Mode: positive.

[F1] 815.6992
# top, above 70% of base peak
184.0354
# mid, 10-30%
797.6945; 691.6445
Tentative composition C47H96N2O6P+. RT 1444 s.

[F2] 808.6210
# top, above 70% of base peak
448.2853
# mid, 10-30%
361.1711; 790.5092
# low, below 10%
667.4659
Ion formula C47H87NO7P+; adduct and structure open. This scan alone may not settle the call. RT 1445 s.

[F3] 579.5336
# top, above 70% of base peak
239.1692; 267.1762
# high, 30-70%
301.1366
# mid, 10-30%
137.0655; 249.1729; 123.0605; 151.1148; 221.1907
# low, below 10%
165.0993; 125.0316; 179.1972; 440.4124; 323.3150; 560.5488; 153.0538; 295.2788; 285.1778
Ion formula C37H71O4+; adduct and structure open. This scan alone may not settle the call. RT 1452 s.

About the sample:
Organism or sample type: Homo sapiens
Acquired on: LTQ Velos ETD
This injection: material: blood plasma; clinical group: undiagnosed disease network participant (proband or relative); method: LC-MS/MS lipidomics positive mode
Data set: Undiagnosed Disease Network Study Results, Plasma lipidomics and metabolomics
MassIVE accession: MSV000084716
